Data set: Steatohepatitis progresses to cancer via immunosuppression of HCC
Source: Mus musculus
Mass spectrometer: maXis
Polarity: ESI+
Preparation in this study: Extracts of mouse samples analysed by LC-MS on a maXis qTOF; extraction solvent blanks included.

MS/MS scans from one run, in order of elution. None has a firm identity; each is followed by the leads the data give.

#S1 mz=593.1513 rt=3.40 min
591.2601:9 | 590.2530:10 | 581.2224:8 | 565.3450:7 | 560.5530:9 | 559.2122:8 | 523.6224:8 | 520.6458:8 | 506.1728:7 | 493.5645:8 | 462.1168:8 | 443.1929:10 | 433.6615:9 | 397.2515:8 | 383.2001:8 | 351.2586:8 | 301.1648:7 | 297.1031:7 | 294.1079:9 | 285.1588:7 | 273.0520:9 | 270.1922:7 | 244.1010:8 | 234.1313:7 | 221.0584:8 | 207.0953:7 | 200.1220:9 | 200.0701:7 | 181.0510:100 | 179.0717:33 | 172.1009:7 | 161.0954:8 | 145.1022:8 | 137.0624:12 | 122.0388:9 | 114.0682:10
Ion formula probably C27H29O15+.
Fragment ions: 181.0510: C9H9O4+; 179.0717: C10H11O3+; 161.0954: C11H13O+; 145.1022: C11H13+

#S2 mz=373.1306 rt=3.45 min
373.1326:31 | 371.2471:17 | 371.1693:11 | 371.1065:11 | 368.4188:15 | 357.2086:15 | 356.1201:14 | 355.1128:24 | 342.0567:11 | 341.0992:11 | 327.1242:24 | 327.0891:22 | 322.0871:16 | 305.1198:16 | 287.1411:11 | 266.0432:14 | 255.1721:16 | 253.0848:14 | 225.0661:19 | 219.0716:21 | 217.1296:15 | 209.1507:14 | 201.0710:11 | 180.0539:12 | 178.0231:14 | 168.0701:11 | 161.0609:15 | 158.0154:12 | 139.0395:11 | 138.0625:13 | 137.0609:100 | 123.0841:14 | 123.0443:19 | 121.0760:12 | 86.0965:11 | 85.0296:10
Neutral losses: CH2O2 to 327.1242, C2H6O to 327.0891. Low-mass fragments fit 137.0609 C8H9O2+, 121.0760 C7H9N2+, 86.0965 C5H12N+, 85.0296 C4H5O2+. No confident formula. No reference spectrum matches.

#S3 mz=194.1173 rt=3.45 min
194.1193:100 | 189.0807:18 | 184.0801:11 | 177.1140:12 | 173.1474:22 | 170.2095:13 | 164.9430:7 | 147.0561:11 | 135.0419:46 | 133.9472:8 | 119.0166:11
C11H16NO2+; most likely C11H15NO2 as [M+H]+. No structure assigned. Some main peaks are unassigned, so the spectrum may be mixed.

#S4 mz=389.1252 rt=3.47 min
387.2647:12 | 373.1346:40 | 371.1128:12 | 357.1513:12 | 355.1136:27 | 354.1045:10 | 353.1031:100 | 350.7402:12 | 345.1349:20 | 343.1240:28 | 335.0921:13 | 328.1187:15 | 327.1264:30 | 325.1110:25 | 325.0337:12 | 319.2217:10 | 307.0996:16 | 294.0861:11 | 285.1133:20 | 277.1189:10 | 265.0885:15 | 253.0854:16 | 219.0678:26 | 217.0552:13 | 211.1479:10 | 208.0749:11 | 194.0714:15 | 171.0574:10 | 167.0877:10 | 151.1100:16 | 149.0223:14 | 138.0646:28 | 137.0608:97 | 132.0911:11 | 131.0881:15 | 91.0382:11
The ion is C20H21O8+. A better scan would help confirm this.

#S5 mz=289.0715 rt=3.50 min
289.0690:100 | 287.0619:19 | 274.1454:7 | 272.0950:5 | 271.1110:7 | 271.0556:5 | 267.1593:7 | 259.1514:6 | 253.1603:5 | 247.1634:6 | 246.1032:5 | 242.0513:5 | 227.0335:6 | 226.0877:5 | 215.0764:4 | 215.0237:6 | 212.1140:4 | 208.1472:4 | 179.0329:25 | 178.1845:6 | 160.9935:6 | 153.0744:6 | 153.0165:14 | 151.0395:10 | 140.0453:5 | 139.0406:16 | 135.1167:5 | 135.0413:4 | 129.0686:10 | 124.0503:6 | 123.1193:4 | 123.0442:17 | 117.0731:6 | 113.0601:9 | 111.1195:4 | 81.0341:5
C15H13O6+; most likely C15H12O6 as [M+H]+. No structure assigned.

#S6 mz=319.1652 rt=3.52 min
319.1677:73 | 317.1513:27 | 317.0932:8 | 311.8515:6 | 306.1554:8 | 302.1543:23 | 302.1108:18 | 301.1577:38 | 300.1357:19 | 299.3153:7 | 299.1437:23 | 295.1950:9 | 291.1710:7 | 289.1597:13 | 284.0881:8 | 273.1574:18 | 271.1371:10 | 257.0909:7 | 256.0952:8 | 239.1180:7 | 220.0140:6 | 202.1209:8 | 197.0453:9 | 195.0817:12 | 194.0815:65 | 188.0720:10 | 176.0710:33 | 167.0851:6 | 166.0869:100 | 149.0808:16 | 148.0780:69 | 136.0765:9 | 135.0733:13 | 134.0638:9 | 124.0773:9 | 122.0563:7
C17H23N2O4+; most likely C17H22N2O4 as [M+H]+. No structure assigned.

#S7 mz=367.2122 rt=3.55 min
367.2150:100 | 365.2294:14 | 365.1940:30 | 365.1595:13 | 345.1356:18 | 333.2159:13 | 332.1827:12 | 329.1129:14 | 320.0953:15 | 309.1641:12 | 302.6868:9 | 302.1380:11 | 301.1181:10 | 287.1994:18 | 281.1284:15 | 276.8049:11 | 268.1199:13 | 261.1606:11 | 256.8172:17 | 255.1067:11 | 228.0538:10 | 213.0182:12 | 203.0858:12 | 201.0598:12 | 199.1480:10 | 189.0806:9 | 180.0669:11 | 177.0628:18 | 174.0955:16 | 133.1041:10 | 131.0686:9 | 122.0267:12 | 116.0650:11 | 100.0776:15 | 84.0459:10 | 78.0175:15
Ion formula probably C20H31O6+. A better scan would help confirm this. Some main peaks are unassigned, so the spectrum may be mixed.

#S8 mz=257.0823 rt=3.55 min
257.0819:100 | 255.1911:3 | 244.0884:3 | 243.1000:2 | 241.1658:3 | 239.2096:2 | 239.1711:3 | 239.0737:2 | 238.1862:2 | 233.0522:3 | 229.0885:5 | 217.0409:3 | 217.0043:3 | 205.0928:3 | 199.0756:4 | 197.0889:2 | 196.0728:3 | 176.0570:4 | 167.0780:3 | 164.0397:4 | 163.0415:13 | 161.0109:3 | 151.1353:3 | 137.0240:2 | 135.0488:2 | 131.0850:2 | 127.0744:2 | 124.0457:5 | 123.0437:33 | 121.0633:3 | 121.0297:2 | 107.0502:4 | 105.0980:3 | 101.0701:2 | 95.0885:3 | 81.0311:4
C15H13O4+; most likely C15H12O4 as [M+H]+. No structure assigned.

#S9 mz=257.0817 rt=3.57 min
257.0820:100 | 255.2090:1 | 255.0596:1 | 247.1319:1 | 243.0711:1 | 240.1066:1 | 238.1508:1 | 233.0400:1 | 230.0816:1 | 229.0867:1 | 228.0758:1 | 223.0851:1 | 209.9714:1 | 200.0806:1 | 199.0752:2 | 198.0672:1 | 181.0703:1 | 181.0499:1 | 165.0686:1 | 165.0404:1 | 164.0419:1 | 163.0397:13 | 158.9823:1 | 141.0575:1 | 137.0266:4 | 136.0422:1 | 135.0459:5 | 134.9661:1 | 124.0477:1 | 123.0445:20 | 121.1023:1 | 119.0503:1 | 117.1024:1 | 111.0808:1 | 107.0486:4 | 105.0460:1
C15H13O4+; most likely C15H12O4 as [M+H]+. No structure assigned. A better scan would help confirm this.
Fragment ions: 257.0820: C15H13O4+ (precursor); 229.0867: C14H13O3+ (CO lost); 199.0752: C13H11O2+ (C2H2O2 lost); 163.0397: C9H7O3+ (C6H6O lost); 123.0445: C7H7O2+ (C8H6O2 lost); 107.0486: C7H7O+ (C8H6O3 lost)
Ranked candidates for C15H12O4 [M+H]+: Dihydrodaidzein, O=C1c2ccc(O)cc2OCC1c1ccc(O)cc1 (0.28); 6-hydroxy-3-(4-hydroxyphenyl)-2,3-dihydrochromen-4-one, O=C1c2cc(O)ccc2OCC1c1ccc(O)cc1 (0.03); something else (0.69)

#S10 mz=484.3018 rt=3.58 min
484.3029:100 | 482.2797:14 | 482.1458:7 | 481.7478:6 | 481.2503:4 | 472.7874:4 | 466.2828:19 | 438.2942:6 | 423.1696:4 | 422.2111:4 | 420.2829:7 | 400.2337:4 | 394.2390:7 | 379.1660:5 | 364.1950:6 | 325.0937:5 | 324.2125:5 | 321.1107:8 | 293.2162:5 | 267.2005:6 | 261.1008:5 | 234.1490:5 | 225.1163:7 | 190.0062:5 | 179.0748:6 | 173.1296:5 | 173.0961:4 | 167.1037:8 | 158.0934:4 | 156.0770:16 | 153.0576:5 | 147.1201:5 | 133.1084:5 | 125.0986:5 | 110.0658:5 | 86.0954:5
Neutral losses: CH2O2 to 438.2942. Low-mass fragments fit 86.0954 C5H12N+. No confident formula. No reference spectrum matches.

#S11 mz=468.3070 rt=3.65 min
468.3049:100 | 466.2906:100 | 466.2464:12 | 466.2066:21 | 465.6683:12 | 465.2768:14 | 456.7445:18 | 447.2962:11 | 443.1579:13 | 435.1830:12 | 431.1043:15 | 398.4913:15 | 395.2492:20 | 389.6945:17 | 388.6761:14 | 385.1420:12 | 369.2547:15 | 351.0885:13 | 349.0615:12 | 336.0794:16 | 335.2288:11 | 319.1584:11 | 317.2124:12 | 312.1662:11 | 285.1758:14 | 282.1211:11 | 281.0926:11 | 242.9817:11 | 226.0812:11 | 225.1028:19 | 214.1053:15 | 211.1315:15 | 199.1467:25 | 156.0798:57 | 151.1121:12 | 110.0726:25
Ion formula probably C24H42N3O6+. A better scan would help confirm this.

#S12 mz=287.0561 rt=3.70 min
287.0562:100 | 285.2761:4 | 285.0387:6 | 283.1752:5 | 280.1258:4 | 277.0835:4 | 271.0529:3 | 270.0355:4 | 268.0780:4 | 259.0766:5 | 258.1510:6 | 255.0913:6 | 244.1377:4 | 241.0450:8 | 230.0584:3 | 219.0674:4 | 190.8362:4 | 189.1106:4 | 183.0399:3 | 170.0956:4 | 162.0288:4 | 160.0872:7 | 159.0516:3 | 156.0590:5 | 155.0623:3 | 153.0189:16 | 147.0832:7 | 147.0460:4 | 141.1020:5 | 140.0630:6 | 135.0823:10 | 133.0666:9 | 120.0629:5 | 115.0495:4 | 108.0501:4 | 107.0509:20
Ion formula probably C15H11O6+.

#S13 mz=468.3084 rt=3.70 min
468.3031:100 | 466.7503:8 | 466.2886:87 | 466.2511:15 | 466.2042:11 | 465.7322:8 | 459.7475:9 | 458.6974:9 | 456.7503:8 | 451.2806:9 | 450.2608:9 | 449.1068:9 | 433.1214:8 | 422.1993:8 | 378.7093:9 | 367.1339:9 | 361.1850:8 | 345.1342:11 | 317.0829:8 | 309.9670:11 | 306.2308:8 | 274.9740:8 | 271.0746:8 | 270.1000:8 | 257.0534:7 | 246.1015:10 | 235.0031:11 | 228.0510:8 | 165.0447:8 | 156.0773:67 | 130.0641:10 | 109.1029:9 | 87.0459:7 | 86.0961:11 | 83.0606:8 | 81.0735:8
Neutral losses: NH3 to 451.2806. Low-mass fragments fit 86.0961 C5H12N+, 83.0606 C4H7N2+. Formula candidates: C24H42N3O6+, score 0.25. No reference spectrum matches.

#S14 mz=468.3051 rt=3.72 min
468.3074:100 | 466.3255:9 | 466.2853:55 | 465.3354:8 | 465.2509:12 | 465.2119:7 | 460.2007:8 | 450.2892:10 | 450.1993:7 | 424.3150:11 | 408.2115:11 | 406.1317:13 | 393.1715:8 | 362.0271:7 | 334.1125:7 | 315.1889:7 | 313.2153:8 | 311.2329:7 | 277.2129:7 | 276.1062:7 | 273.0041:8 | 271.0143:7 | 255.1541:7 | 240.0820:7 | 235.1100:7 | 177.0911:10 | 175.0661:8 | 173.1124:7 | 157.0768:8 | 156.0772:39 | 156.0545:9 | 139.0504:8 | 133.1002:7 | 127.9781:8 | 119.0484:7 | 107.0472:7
Ion formula probably C24H42N3O6+. A better scan would help confirm this.

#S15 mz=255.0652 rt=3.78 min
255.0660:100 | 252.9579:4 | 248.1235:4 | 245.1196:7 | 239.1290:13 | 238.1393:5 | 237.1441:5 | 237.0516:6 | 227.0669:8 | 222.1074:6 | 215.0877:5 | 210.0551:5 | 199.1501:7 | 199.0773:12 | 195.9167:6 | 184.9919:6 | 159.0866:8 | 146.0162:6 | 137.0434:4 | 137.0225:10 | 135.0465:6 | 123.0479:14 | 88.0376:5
C15H11O4+; most likely C15H10O4 as [M+H]+. No structure assigned.
